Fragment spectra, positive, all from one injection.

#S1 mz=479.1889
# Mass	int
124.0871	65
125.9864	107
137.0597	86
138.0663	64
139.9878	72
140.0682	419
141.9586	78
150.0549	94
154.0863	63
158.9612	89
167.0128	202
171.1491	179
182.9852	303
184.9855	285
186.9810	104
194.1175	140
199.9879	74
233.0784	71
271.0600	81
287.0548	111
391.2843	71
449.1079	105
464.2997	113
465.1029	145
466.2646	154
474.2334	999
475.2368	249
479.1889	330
Composition C22H32NaO10+; not identified further. This ion alone may not settle the call. Much of the strong signal is not assigned to this ion.

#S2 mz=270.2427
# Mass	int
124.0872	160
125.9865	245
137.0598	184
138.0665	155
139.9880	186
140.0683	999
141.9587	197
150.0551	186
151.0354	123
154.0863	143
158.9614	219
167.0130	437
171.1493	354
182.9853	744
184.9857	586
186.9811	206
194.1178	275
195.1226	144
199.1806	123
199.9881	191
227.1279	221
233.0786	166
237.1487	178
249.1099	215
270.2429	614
Composition C16H32NO2+; not identified further. This scan alone may not settle the call. Much of the strong signal is not assigned to this ion.

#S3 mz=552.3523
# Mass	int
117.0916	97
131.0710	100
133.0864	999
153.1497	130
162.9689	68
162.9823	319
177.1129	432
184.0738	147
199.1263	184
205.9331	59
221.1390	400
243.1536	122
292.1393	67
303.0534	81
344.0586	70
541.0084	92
Small ions: 131.0710 C6H11O3+, 117.0916 C6H13O2+.

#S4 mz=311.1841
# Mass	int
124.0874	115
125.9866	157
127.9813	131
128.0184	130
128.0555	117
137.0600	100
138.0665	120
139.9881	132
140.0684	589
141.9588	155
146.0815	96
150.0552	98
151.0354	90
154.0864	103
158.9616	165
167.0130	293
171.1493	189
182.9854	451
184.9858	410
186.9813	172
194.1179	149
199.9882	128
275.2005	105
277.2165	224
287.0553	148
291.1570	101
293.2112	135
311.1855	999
Composition C17H27O5+; not identified further. This scan alone may not settle the call. Much of the strong signal is not assigned to this ion.

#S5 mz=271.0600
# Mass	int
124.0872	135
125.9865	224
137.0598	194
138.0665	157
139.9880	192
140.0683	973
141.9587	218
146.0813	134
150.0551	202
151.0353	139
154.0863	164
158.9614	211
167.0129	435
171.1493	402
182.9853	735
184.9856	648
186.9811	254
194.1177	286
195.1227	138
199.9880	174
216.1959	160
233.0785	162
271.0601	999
Small ions: 146.0813 C6H12NO3+, 138.0665 C6H8N3O+, 124.0872 C6H10N3+.

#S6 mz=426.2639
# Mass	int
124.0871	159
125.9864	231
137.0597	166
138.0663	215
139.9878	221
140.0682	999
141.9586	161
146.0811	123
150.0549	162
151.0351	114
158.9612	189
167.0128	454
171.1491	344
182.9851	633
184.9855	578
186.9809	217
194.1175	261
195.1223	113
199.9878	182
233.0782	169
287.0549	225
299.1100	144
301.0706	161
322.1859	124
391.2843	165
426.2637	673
Tentative composition C26H36NO4+. Much of the strong signal is not assigned to this ion.

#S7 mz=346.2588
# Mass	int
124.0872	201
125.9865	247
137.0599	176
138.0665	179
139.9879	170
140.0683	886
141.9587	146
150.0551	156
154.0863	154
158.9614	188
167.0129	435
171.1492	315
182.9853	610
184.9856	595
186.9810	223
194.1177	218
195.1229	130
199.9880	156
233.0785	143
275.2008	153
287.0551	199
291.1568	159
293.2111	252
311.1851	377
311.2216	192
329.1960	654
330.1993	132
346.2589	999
Composition C18H36NO5+; not identified further. This scan alone may not settle the call. Much of the strong signal is not assigned to this ion.

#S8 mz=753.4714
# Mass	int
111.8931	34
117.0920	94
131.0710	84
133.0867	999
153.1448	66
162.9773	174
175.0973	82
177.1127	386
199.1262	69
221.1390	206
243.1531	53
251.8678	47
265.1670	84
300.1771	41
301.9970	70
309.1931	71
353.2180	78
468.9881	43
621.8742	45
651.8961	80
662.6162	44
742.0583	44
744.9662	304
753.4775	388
Small ions: 133.0867 C6H13O3+, 131.0710 C6H11O3+, 117.0920 C6H13O2+.
